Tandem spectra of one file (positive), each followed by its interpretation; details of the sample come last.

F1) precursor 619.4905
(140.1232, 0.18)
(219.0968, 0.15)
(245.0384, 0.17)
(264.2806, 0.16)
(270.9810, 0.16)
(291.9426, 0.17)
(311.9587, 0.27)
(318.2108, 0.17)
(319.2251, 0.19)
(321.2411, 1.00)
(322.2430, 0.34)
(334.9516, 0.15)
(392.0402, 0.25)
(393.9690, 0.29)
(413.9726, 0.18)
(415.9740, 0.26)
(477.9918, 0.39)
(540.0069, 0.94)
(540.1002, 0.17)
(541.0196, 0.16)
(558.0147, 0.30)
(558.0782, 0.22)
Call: The ion is C36H68NaO6+. A better scan would help confirm this. Much of the strong signal is not assigned to this ion. Elutes at 431 s.

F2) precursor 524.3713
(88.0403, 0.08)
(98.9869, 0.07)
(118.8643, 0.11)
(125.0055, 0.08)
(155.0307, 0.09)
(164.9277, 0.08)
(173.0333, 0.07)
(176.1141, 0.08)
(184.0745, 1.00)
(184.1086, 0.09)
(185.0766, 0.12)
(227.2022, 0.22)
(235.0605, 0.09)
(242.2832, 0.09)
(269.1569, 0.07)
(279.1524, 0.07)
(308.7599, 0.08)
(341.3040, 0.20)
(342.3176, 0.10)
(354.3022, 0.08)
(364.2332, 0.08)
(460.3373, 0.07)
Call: Tentative composition C26H55NO7P+. (p = 0.85). Elutes at 437 s.
Peak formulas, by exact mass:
  88.0403: C3H6NO2+
  184.1086: C6H19NO3P+
  227.2022: C14H27O2+
  242.2832: C16H36N+
  341.3040: C21H41O3+
  342.3176: C24H40N+
  354.3022: C21H40NO3+

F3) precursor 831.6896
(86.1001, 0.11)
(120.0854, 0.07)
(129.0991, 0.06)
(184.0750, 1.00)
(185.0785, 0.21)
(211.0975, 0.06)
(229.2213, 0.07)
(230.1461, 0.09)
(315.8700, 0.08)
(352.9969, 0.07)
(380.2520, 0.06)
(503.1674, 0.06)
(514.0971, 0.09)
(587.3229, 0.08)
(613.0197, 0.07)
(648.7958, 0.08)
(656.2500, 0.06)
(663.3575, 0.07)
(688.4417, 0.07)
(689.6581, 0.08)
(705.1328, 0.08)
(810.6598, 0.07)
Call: Tentatively the lipid SM 42:0;O4 (C47H97N2O8P, [M+H-H2O]+). A better scan would help confirm this. (p = 0.69). Elutes at 437 s.
Peak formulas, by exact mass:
  211.0975: C11H15O4+

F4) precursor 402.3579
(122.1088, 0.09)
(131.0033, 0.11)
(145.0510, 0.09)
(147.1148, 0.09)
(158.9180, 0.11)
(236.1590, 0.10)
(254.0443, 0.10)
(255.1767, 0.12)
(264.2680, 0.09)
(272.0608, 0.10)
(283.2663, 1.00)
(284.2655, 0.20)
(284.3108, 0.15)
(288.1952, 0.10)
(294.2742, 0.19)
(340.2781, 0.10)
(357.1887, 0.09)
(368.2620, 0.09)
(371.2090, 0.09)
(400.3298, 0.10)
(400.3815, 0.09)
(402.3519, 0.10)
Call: Tentative composition C23H48NO4+. Much of the strong signal is not assigned to this ion. Elutes at 438 s.

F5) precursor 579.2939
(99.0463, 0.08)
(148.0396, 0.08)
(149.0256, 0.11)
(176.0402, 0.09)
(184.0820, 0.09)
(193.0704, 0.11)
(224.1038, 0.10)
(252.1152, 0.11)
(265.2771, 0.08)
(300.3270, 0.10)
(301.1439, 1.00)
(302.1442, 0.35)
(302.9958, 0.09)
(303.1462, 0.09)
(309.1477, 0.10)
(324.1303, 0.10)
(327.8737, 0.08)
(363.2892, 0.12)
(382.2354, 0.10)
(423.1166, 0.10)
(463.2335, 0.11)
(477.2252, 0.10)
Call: Tentative composition C32H44NaO8+. A better scan would help confirm this. (p = 0.69). Elutes at 441 s.
Peak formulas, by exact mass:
  193.0704: C7H13O6+
  301.1439: C18H21O4+

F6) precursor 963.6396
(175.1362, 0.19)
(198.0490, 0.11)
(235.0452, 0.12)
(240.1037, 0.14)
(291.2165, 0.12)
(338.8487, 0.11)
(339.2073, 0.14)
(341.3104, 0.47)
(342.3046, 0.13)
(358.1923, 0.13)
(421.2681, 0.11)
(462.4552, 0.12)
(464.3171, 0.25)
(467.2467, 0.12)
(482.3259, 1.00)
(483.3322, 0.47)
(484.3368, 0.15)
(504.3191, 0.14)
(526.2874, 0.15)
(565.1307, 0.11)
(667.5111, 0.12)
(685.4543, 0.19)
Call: Tentative composition C46H97N2O14P2+. A better scan would help confirm this. (p = 0.89). Elutes at 441 s.
Peak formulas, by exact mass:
  291.2165: C15H31O5+
  667.5111: C34H71N2O10+
  685.4543: C34H71O9P2+

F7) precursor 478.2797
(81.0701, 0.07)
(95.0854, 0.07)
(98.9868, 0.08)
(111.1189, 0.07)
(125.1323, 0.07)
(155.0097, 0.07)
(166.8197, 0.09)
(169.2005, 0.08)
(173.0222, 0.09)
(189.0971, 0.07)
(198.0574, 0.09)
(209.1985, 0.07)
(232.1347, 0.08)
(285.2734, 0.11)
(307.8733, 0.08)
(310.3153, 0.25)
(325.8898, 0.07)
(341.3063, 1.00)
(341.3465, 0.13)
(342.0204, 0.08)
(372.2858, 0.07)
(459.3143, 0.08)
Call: Fragments with one fitting formula: 125.1323 C9H17+, 95.0854 C7H11+, 81.0701 C6H9+. Elutes at 441 s.

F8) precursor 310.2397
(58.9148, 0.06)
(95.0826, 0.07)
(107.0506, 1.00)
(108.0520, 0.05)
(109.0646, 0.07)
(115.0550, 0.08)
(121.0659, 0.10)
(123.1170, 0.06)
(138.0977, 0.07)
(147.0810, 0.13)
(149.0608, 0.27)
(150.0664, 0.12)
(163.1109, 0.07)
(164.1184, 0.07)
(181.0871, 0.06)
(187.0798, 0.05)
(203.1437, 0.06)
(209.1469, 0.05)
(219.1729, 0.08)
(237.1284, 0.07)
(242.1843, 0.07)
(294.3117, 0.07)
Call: The ion is C18H32NO3+. A better scan would help confirm this. Elutes at 449 s.

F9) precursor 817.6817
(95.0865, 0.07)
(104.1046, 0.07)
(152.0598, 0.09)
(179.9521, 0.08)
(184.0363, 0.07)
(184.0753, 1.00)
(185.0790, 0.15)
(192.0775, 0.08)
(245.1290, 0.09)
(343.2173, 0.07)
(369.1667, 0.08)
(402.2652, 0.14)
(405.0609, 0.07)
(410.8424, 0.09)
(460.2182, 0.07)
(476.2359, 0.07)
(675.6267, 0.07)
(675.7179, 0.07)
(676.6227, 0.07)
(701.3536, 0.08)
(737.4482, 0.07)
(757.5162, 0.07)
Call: Likely the lipid PC O-38:2 (C46H90NO7P, [M+NH4]+). (p = 0.74). Elutes at 466 s.
Peak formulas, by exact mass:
  95.0865: C7H11+
  184.0363: C4H11NO5P+
  184.0753: C12H10NO+
  192.0775: C7H15NO3P+
  402.2652: C24H36NO4+
  675.7179: C45H91N2O+
  676.6227: C43H82NO4+

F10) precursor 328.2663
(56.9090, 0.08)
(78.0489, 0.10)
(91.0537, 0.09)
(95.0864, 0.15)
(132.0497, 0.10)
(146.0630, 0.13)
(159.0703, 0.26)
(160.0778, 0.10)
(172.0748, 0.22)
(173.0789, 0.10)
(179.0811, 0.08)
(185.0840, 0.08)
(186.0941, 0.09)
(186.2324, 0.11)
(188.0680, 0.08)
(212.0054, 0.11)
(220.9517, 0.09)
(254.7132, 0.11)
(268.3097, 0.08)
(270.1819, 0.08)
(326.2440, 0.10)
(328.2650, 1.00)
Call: The ion is C22H34NO+. A better scan would help confirm this. Elutes at 472 s.

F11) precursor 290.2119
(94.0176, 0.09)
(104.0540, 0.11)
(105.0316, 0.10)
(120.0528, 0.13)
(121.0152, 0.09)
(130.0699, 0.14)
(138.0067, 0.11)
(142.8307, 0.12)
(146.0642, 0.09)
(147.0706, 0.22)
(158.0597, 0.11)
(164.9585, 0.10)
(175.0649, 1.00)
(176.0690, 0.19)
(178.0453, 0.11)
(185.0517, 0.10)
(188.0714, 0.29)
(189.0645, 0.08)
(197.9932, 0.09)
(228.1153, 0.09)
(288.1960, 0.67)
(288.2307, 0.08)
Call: Tentative composition C18H28NO2+. Much of the strong signal is not assigned to this ion. Elutes at 473 s.

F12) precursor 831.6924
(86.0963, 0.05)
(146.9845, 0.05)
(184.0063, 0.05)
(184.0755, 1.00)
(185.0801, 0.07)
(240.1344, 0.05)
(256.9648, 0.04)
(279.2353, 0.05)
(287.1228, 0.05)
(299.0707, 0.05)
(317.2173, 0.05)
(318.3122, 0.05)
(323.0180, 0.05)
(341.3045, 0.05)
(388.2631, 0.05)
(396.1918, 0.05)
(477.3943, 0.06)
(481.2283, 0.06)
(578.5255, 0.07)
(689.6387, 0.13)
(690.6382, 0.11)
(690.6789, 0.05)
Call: Tentative composition C47H96N2O7P+. (p = 0.74). Elutes at 482 s.
Peak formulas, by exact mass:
  86.0963: C5H12N+
  146.9845: C4H4O4P+
  184.0755: C12H10NO+
  240.1344: C9H23NO4P+
  341.3045: C21H41O3+
  578.5255: C33H73NO4P+
  690.6382: C44H84NO4+
  690.6789: C45H88NO3+

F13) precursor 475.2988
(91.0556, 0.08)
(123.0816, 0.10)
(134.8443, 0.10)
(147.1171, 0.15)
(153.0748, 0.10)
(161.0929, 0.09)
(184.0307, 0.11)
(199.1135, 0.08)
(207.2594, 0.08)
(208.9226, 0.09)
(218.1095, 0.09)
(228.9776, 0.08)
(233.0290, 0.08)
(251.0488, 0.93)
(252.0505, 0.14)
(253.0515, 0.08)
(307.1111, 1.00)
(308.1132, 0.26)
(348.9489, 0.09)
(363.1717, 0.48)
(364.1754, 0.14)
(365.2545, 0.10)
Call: Tentative composition C28H44O4P+. Elutes at 486 s.

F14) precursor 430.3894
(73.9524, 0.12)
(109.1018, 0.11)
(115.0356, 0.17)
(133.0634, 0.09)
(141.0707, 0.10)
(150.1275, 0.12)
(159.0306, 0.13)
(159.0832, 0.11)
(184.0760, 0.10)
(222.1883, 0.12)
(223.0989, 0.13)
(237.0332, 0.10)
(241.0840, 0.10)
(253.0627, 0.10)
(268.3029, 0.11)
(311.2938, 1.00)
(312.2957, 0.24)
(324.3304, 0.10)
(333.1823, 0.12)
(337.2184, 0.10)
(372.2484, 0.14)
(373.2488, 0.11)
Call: Tentative composition C25H52NO4+. Elutes at 489 s.

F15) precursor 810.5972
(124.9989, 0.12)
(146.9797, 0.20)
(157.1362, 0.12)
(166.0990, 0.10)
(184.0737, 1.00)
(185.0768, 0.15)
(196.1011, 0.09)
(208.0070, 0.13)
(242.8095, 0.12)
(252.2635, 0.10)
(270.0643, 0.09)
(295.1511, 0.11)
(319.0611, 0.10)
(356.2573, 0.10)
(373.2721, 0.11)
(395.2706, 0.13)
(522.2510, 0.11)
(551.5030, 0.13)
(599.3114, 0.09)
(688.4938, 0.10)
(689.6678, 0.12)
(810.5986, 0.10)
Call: C46H85NO8P+; most likely C46H84NO8P as [M+H]+. No structure assigned. Likely class: Glycerophospholipids. (p = 0.81). Elutes at 493 s.
Peak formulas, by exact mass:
  124.9989: C2H6O4P+
  184.0737: C5H15NO4P+
  373.2721: C24H37O3+
  551.5030: C35H67O4+
  688.4938: C37H71NO8P+
  810.5986: precursor

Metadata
Organism listed for the study: Homo sapiens
Instrument: maXis
Preparation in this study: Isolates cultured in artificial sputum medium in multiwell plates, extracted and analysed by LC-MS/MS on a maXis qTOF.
Run details: medium: artificial sputum medium; material: culture
Title: CF Strains ASM Media
Tags: Cystic Fibrosis, isolates, pathogen
Accession: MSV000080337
